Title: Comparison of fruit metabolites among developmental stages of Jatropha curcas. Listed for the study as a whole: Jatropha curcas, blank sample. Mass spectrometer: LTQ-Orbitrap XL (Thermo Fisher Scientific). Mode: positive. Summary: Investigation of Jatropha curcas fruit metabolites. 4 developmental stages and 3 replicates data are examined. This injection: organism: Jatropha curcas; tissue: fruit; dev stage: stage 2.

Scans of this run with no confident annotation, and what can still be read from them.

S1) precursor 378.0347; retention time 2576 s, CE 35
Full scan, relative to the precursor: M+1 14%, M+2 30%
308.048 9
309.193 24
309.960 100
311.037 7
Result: Reads as inorganic or metal-containing ion. A better scan would help confirm this.

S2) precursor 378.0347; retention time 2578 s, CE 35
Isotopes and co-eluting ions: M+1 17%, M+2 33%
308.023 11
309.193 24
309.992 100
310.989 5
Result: Reads as inorganic or metal-containing ion. A better scan would help confirm this.

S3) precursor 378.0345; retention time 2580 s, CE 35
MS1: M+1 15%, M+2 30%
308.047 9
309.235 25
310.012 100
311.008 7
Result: Reads as inorganic or metal-containing ion. A better scan would help confirm this.

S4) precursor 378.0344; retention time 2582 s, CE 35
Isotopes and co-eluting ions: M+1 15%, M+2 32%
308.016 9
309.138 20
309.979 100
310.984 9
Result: Reads as inorganic or metal-containing ion.

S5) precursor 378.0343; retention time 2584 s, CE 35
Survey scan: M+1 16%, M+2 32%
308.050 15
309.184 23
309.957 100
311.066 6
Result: Reads as inorganic or metal-containing ion. A better scan would help confirm this.

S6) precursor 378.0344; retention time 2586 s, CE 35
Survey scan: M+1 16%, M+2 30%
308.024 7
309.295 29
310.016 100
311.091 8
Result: Reads as inorganic or metal-containing ion. A better scan would help confirm this.

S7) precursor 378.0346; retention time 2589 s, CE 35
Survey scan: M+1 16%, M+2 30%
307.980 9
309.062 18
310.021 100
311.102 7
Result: Reads as inorganic or metal-containing ion. A better scan would help confirm this.

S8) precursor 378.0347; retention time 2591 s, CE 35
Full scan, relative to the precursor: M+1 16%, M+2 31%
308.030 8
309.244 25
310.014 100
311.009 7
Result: Reads as inorganic or metal-containing ion. A better scan would help confirm this.

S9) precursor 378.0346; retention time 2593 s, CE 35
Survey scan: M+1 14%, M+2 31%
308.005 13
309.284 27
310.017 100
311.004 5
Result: Reads as inorganic or metal-containing ion. A better scan would help confirm this.

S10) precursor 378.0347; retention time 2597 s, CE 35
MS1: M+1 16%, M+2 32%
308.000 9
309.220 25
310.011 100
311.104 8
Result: Reads as inorganic or metal-containing ion. A better scan would help confirm this.

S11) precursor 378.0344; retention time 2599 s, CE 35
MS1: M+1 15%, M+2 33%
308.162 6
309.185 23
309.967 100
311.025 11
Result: Reads as inorganic or metal-containing ion. A better scan would help confirm this.

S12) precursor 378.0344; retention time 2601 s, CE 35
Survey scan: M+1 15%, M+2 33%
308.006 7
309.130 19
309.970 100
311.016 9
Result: Reads as inorganic or metal-containing ion. A better scan would help confirm this.

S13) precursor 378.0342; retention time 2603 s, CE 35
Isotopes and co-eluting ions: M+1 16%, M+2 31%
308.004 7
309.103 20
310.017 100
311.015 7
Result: Reads as inorganic or metal-containing ion. A better scan would help confirm this.

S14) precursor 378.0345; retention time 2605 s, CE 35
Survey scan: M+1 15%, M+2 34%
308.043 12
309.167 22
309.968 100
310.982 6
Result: Reads as inorganic or metal-containing ion. A better scan would help confirm this.

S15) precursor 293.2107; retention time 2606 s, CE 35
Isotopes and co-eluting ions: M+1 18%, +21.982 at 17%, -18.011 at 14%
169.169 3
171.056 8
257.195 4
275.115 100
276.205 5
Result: Ion formula probably C18H29O3+. A better scan would help confirm this. Some main peaks are unassigned, so the spectrum may be mixed.

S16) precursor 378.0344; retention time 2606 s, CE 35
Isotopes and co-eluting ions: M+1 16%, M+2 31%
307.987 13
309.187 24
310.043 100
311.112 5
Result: Reads as inorganic or metal-containing ion. A better scan would help confirm this.
